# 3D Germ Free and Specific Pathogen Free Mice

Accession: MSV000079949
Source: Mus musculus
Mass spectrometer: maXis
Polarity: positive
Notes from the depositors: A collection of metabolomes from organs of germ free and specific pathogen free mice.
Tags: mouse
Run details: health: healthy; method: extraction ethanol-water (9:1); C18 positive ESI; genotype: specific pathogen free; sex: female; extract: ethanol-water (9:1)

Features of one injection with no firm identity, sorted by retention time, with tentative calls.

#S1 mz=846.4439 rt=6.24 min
437.1911(100) = C33H25O+
415.2127(53) = C24H31O6+
119.0924(26)
416.2069(15) = C23H30NO6+
120.0933(12)
414.7671(10)
171.1201(10)
281.1406(10)
416.3515(9) = C27H46NO2+
276.1586(9) = C16H22NO3+
Best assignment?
Ion formula probably C48H64NO12+. Another ion of the same compound would help confirm this. Confidence 0.73.

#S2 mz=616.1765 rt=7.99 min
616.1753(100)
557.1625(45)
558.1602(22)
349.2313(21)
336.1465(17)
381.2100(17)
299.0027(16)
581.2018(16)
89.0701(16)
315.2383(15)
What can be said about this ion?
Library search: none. No formula scored well. By mass alone: 89.0701 C3H9N2O+.

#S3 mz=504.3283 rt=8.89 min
504.3286(100) = C27H47NNaO6+ precursor
444.3067(42) = C25H43NNaO4+ loss of C2H4O2
236.1290(39) = C13H18NO3+
190.1262(29)
332.1851(26) = C17H27NNaO4+
392.2034(15) = C19H31NNaO6+
254.1388(12) = C13H20NO4+
216.1052(12)
237.1331(11)
208.1362(11)
Annotation?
Likely formula C27H47NO6 ([M+Na]+, ion C27H47NNaO6+). This scan alone may not settle the call. Confidence 0.86.

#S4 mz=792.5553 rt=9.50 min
184.0772(100)
651.5236(54)
649.5123(42)
195.0029(29)
653.5491(28) = C43H73O4+
652.5406(26) = C39H75NO4P+
650.5164(22) = C42H68NO4+
790.5416(16)
606.5431(14) = C38H72NO4+
603.5281(13)
Annotation?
Ion formula probably C45H79NO8P+. Confidence 0.58.

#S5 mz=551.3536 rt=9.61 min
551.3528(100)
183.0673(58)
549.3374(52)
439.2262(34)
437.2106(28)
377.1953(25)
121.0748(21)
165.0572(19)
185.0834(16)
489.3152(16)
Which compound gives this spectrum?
Ion formula probably C29H52NaO8+. This scan alone may not settle the call.

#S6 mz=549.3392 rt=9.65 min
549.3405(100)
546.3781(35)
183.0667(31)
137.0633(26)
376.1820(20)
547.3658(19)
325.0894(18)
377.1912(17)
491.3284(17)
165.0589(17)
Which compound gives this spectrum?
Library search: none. No formula scored well.

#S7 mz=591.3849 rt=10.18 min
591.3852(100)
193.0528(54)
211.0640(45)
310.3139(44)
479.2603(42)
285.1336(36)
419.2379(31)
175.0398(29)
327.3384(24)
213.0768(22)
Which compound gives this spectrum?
Ion formula probably C34H55O8+. This scan alone may not settle the call. Much of the strong signal is not assigned to this ion.

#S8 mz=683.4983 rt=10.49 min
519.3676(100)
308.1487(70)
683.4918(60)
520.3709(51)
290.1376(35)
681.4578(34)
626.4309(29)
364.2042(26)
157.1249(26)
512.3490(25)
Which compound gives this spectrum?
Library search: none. No formula scored well.

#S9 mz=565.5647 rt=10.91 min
282.2786(100) = C18H36NO+
310.3137(42)
327.3339(24)
283.2828(21)
311.3164(19)
309.3291(15)
281.2949(14) = C18H37N2+
299.3081(11)
328.3403(10)
562.3378(9)
What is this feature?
Ion formula probably C36H73N2O2+. Confidence 0.58.
Chance of each structure for C36H72N2O2 [M+H]+: 20% N-[2-(hexadecanoylamino)ethyl]octadecanamide, CCCCCCCCCCCCCCCCCC(=O)NCCNC(=O)CCCCCCCCCCCCCCC; 8% N-[4-(hexadecanoylamino)butyl]hexadecanamide, CCCCCCCCCCCCCCCC(=O)NCCCCNC(=O)CCCCCCCCCCCCCCC; 72% none of these

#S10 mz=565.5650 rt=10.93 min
282.2805(100) = C18H36NO+
310.3111(75) = C20H40NO+
327.3340(37)
311.3197(37)
309.3241(31)
283.2827(27)
299.3089(22)
328.3339(12)
563.3773(12)
281.2971(11)
Annotation?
Ion formula probably C36H73N2O2+. Confidence 0.63.
Chance of each structure for C36H72N2O2 [M+H]+: 22% N-[2-(hexadecanoylamino)ethyl]octadecanamide, CCCCCCCCCCCCCCCCCC(=O)NCCNC(=O)CCCCCCCCCCCCCCC; 12% N-[4-(hexadecanoylamino)butyl]hexadecanamide, CCCCCCCCCCCCCCCC(=O)NCCCCNC(=O)CCCCCCCCCCCCCCC; 66% none of these

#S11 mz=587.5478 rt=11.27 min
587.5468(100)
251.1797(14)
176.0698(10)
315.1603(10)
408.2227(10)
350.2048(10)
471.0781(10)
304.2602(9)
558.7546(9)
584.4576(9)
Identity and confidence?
Ion formula probably C36H72N2NaO2+. Another ion of the same compound would help confirm this.

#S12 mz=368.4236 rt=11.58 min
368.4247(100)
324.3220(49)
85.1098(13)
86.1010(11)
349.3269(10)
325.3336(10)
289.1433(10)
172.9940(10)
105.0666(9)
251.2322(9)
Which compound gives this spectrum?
Ion formula probably C25H54N+. This scan alone may not settle the call. Much of the strong signal is not assigned to this ion.

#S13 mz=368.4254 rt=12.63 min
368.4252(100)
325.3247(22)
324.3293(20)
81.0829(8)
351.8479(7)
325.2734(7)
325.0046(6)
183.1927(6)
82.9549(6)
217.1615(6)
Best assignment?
Ion formula probably C25H54N+. This scan alone may not settle the call.
